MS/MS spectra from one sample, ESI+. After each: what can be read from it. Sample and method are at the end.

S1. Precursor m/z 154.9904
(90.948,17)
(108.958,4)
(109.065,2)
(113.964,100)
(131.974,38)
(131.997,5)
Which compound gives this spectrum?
Probably not a sample metabolite as such: iron adduct ion, FeC4H7N2O+. RT 5.1 min.

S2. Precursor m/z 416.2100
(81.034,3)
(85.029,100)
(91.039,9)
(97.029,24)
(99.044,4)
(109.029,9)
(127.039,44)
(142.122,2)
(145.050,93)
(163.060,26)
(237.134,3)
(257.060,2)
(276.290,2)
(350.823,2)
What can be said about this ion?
[M+NH4]+ of C16H30O11; a weak lead is CCCCOC1OC(CO)C(OC2OC(CO)C(O)C(O)C2O)C(O)C1O or something close to it. RT 4.7 min.
Fragment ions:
- 163.060 C6H11O5+
- 145.050 C6H9O4+
- 127.039 C6H7O3+
- 109.029 C6H5O2+
- 99.044 C5H7O2+
- 97.029 C5H5O2+
- 91.039 C3H7O3+
- 85.029 C4H5O2+
Chance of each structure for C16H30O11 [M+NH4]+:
- CCCCOC1OC(CO)C(OC2OC(CO)C(O)C(O)C2O)C(O)C1O, p=0.34
- none of these, p=0.66

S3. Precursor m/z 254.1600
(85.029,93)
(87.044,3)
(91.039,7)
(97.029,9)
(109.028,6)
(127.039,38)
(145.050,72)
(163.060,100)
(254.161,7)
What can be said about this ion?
Ion C10H24NO6+, likely [M+NH4]+ of C10H20O6; structure open. Much of the strong signal is not assigned to this ion. RT 5.0 min.

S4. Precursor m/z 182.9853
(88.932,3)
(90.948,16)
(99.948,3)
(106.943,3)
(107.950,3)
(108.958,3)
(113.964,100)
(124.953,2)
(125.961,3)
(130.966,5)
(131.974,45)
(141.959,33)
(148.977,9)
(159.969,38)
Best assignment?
Reads as inorganic or metal-containing ion. RT 5.1 min.

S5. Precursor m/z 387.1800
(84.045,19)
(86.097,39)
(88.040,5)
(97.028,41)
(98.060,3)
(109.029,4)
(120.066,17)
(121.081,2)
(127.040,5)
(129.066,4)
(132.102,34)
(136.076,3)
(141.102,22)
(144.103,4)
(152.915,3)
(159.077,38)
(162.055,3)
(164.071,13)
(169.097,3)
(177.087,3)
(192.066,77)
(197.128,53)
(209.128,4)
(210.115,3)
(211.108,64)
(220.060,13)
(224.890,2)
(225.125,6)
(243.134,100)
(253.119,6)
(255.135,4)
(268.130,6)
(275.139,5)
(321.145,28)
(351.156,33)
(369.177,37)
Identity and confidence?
By mass alone: 159.077 C6H11N2O3+, 120.066 C4H10NO3+, 97.028 C5H5O2+, 88.040 C3H6NO2+, 86.097 C5H12N+, 84.045 C4H6NO+. RT 4.8 min.

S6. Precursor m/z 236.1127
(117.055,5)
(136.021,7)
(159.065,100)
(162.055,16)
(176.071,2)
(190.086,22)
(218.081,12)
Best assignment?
[M+NH4]+ of C9H14O6; best candidate, uncertain: triacetin, CC(=O)OCC(COC(C)=O)OC(C)=O. RT 5.1 min.
Fragment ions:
- 159.065 C7H11O4+
- 117.055 C5H9O3+
Chance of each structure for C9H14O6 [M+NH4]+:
- triacetin, CC(=O)OCC(COC(C)=O)OC(C)=O, p=0.59
- none of these, p=0.41

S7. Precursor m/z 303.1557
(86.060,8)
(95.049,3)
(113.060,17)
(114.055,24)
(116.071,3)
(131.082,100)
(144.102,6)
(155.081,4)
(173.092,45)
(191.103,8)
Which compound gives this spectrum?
Likely CC(=O)NC(CCCN(O)C(=O)C=C(C)CCO)C(=O)O (C13H22N2O6, [M+H]+). RT 5.0 min.
Fragment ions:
- 191.103 C7H15N2O4+ (piece *N(O)CCCC(NC(C)=O)C(=O)O)
- 173.092 C7H13N2O3+
- 144.102 C7H14NO2+
- 131.082 C5H11N2O2+
- 114.055 C5H8NO2+
- 113.060 C6H9O2+ (piece *C(=O)C=C(C)CCO)
- 86.060 C4H8NO+
Chance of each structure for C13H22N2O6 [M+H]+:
- CC(=O)NC(CCCN(O)C(=O)C=C(C)CCO)C(=O)O, p=0.71
- none of these, p=0.29

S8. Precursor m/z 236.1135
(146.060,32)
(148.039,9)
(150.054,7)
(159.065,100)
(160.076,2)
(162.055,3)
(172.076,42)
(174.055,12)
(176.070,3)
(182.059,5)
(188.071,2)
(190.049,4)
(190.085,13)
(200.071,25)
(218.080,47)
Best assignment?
The ion is C9H18NO6+. RT 4.7 min.

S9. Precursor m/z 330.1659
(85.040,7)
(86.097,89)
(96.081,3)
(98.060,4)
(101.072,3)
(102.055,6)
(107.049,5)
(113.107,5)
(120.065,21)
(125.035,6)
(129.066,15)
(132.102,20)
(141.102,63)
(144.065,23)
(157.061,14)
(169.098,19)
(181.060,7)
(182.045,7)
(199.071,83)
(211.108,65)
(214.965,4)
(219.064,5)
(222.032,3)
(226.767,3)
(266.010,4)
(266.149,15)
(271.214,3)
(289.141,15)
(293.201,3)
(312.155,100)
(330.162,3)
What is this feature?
Ion C14H24N3O6+, likely [M+H]+ of C14H23N3O6; structure open. Class: Carboxylic acids and derivatives. RT 4.8 min.
Fragment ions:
- 330.162 C14H24N3O6+ (precursor)
- 312.155 C14H22N3O5+
- 289.141 C12H21N2O6+
- 219.064 C12H11O4+
- 211.108 C10H15N2O3+
- 199.071 C8H11N2O4+
- 182.045 C8H8NO4+
- 181.060 C8H9N2O3+
- 169.098 C8H13N2O2+
- 157.061 C6H9N2O3+
- 144.065 C6H10NO3+
- 141.102 C7H13N2O+
- 132.102 C6H14NO2+
- 129.066 C5H9N2O2+
- 125.035 C5H5N2O2+
- 120.065 C4H10NO3+
- 113.107 C6H13N2+
- 107.049 C7H7O+
- 102.055 C4H8NO2+
- 86.097 C5H12N+
- 85.040 C3H5N2O+
Chance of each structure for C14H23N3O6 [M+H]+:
- CC(C)CC1NC(=O)C(CC(=O)NC(C(=O)O)C(C)O)NC1=O (in silico), p=0.11
- none of these, p=0.89

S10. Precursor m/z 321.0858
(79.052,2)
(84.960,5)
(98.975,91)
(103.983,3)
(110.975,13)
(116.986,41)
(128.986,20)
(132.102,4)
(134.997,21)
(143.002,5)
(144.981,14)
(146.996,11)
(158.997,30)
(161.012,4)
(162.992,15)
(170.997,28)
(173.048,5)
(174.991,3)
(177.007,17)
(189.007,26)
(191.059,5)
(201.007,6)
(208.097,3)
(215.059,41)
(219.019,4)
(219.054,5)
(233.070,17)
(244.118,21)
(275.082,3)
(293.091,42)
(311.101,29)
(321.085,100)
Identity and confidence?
Probably not a sample metabolite as such: calcium adduct ion, CaC11H21O8+. RT 5.0 min.

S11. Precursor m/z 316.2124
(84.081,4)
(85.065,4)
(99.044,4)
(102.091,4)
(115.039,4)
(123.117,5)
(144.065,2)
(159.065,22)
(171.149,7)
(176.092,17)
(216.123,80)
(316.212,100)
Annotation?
[M+H]+ of C16H29NO5; best candidate, uncertain: COC(=O)CCC(=O)OCCN1C(C)(C)CC(O)CC1(C)C. RT 5.0 min.
Fragment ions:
- 316.212 C16H30NO5+ (precursor)
- 216.123 C10H18NO4+
- 176.092 C7H14NO4+
- 159.065 C7H11O4+
- 123.117 C9H15+
- 115.039 C5H7O3+
- 102.091 C5H12NO+
- 99.044 C5H7O2+
- 85.065 C5H9O+
- 84.081 C5H10N+
Chance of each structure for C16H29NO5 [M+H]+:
- COC(=O)CCC(=O)OCCN1C(C)(C)CC(O)CC1(C)C, p=0.66
- C=C(CC(=O)OC)OOCCN1C(C)(C)CC(O)CC1(C)C, p=0.06
- COC(=O)CCC(=O)OCCN1C(C)(C)CCC(O)C1(C)C, p=0.03
- none of these, p=0.25

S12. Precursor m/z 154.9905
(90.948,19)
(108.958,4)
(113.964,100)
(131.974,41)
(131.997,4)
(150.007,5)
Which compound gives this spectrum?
Reads as inorganic or metal-containing ion. RT 4.6 min.

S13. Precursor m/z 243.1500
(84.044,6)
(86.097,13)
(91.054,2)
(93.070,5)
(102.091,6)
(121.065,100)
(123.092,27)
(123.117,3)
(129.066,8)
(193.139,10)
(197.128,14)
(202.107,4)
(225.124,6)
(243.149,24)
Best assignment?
Ion C15H19N2O+, likely [M+H]+ of C15H18N2O; structure open. RT 4.9 min.
Fragment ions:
- 243.149 C15H19N2O+ (precursor)
- 123.092 C7H11N2+
- 121.065 C8H9O+
- 102.091 C5H12NO+
- 93.070 C7H9+
- 86.097 C5H12N+
- 84.044 C4H6NO+

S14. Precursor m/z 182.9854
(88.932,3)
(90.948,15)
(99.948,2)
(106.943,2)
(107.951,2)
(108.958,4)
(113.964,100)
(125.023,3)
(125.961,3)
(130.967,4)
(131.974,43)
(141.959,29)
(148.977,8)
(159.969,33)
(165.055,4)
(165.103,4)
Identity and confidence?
Probably not a sample metabolite as such: iron adduct ion, FeC5H7N2O2+. RT 4.6 min.

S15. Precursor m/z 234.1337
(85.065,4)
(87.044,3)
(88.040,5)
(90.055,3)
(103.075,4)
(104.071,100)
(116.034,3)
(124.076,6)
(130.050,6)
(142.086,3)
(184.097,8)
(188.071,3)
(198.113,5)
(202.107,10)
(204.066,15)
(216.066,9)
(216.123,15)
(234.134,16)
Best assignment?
[M+H]+ of C10H19NO5; best candidate, uncertain: Methyl pantothenate, COC(=O)CCNC(=O)C(O)C(C)(C)CO. Class: Carboxylic acids and derivatives. RT 5.0 min.
Fragment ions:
- 234.134 C10H20NO5+ (precursor)
- 216.123 C10H18NO4+
- 202.107 C9H16NO4+
- 198.113 C10H16NO3+
- 184.097 C9H14NO3+
- 130.050 C5H8NO3+
- 124.076 C7H10NO+
- 104.071 C4H10NO2+
- 88.040 C3H6NO2+
Chance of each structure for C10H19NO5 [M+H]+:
- Methyl pantothenate, COC(=O)CCNC(=O)C(O)C(C)(C)CO, p=0.63
- none of these, p=0.37

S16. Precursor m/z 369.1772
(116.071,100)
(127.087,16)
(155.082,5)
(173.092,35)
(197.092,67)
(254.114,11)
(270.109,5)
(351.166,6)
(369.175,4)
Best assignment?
Tentative composition C16H25N4O6+. RT 5.0 min.
Fragment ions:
- 369.175 C16H25N4O6+ (precursor)
- 351.166 C16H23N4O5+
- 270.109 C11H16N3O5+
- 254.114 C11H16N3O4+
- 197.092 C9H13N2O3+
- 173.092 C7H13N2O3+
- 155.082 C7H11N2O2+
- 127.087 C6H11N2O+
- 116.071 C5H10NO2+

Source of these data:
Organism: Fusarium culmorum
Instrument: Q-Exactive
Preparation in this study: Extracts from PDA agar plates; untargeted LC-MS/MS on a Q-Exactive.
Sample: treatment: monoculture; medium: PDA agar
Dataset: Fusarium - Serratia Interaction
Keywords: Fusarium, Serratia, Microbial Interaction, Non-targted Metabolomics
